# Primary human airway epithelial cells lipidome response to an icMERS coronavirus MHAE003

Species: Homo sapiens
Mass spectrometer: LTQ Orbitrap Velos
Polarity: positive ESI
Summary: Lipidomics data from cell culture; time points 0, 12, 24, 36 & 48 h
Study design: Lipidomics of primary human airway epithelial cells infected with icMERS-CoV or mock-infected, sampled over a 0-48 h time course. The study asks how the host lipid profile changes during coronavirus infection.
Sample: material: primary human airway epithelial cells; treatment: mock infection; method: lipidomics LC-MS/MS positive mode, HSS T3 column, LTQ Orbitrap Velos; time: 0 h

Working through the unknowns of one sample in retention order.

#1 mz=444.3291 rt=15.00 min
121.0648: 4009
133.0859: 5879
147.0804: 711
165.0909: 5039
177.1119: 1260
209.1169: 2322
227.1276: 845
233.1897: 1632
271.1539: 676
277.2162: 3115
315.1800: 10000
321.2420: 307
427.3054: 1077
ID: Likely CC(C)(C)CC(C)(C)c1ccc(OCCOCCOCCOCCOCCO)cc1 (C24H42O6, [M+NH4]+). Likely class: Benzene and substituted derivatives. Estimated probability 0.71.
Possible structures for C24H42O6 [M+NH4]+ (probability): CC(C)(C)CC(C)(C)c1ccc(OCCOCCOCCOCCOCCO)cc1 (71%) | CCCCCC(C)(C)c1ccc(OCCOCCOCCOCCOCCO)cc1 (4%) | none of these (25%)
Peaks: 121.0648: C8H9O+ | 147.0804: C10H11O+ | 165.0909: C10H13O2+ | 209.1169: C12H17O3+ | 227.1276: C12H19O4+ | 233.1897: C16H25O+ | 271.1539: C14H23O5+ | 315.1800: C16H27O6+ | 427.3054: C24H43O6+

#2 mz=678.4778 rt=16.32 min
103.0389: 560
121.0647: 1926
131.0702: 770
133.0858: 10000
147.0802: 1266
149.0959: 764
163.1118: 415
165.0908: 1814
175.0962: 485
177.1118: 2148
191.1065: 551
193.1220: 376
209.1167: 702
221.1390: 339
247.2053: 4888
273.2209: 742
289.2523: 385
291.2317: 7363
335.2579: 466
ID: Tentatively CCCCCCCCCc1ccc(OCCOCCOCCOCCOCCOCCOCCOCCOCCOCCO)cc1 or a related isomer (C35H64O11, [M+NH4]+). Likely class: Phenol ethers. Estimated probability 0.53.
Possible structures for C35H64O11 [M+NH4]+ (probability): CCCCCCCCCc1ccc(OCCOCCOCCOCCOCCOCCOCCOCCOCCOCCO)cc1 (34%) | CC(C)CC(C)CC(C)c1ccc(OCCOCCOCCOCCOCCOCCOCCOCCOCCOCCO)cc1 (6%) | CCC(C)CCC(CC)c1ccc(OCCOCCOCCOCCOCCOCCOCCOCCOCCOCCO)cc1 (6%) | CCCCCCC(C)(C)c1ccc(OCCOCCOCCOCCOCCOCCOCCOCCOCCOCCO)cc1 (4%) | CC(C)CCCCCCc1ccc(OCCOCCOCCOCCOCCOCCOCCOCCOCCOCCO)cc1 (3%) | none of these (47%)
Peaks: 103.0389: C4H7O3+ | 121.0647: C8H9O+ | 131.0702: C6H11O3+ | 133.0858: C6H13O3+ | 147.0802: C10H11O+ | 149.0959: C10H13O+ | 163.1118: C11H15O+ | 165.0908: C10H13O2+ | 175.0962: C8H15O4+ | 177.1118: C8H17O4+ | 191.1065: C12H15O2+ | 209.1167: C12H17O3+ | 247.2053: C17H27O+ | 273.2209: C19H29O+ | 291.2317: C19H31O2+ | 335.2579: C21H35O3+

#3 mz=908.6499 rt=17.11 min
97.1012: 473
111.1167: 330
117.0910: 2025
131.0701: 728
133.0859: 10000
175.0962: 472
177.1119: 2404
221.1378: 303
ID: Tentatively CCCCCCCCCCCCOCCOCCOCCOCCOCCOCCOCCOCCOCCOCCOCCOCCOCCOCCOCCOCCO or a related isomer (C44H90O17, [M+NH4]+). Likely class: Organooxygen compounds. Estimated probability 0.51.
Possible structures for C44H90O17 [M+NH4]+ (probability): CCCCCCCCCCCCOCCOCCOCCOCCOCCOCCOCCOCCOCCOCCOCCOCCOCCOCCOCCOCCO (35%) | none of these (65%)
Peaks: 97.1012: C7H13+ | 117.0910: C6H13O2+ | 131.0701: C6H11O3+ | 133.0859: C6H13O3+ | 175.0962: C8H15O4+ | 177.1119: C8H17O4+

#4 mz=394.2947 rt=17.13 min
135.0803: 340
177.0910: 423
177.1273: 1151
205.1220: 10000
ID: Best ion formula, uncertain: C23H40NO4+. Estimated probability 0.68.
Peaks: 177.0910: C11H13O2+ | 177.1273: C12H17O+ | 205.1220: C13H17O2+

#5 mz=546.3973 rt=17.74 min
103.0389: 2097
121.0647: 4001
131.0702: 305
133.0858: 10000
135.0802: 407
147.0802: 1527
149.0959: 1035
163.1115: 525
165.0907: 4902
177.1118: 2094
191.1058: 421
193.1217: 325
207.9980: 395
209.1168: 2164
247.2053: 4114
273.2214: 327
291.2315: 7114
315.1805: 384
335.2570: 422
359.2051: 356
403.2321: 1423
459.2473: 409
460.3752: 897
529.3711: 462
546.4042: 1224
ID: Tentatively CCCCCCCCCc1ccc(OCCOCCOCCOCCOCCOCCOCCO)cc1 or a related isomer (C29H52O8, [M+NH4]+). Estimated probability 0.51.
Possible structures for C29H52O8 [M+NH4]+ (probability): CCCCCCCCCc1ccc(OCCOCCOCCOCCOCCOCCOCCO)cc1 (21%) | CCCCCCC(C)(C)c1ccc(OCCOCCOCCOCCOCCOCCOCCO)cc1 (17%) | none of these (62%)
Peaks: 103.0389: C4H7O3+ | 121.0647: C8H9O+ | 135.0802: C9H11O+ | 147.0802: C10H11O+ | 149.0959: C10H13O+ | 163.1115: C11H15O+ | 165.0907: C10H13O2+ | 191.1058: C12H15O2+ | 209.1168: C12H17O3+ | 247.2053: C17H27O+ | 291.2315: C19H31O2+ | 403.2321: C20H35O8+ | 529.3711: C29H53O8+ | 546.4042: C29H56NO8+ precursor

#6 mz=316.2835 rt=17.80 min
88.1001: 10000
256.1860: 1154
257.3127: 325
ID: Ion formula C18H38NO3+; adduct and structure open.

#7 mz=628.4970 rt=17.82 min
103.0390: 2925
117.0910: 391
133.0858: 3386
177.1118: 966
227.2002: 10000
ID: Tentatively CCCCCCCCCCCCCCOCCOCCOCCOCCOCCOCCOCCOCCOCCO or a related isomer (C32H66O10, [M+NH4]+). Estimated probability 0.66.
Possible structures for C32H66O10 [M+NH4]+ (probability): CCCCCCCCCCCCCCOCCOCCOCCOCCOCCOCCOCCOCCOCCO (66%) | none of these (34%)
Peaks: 103.0390: C4H7O3+ | 133.0858: C6H13O3+ | 177.1118: C8H17O4+ | 227.2002: C14H27O2+

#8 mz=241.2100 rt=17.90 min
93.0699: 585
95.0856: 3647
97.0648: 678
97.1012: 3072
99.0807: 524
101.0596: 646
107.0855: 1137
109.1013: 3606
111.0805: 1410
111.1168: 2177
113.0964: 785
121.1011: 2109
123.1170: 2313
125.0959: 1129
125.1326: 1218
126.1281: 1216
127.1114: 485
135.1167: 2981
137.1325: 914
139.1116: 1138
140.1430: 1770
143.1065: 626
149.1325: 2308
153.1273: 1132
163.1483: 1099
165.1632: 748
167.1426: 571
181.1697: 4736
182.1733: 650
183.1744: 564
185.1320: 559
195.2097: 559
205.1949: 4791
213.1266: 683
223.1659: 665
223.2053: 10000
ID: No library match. No formula scored well.
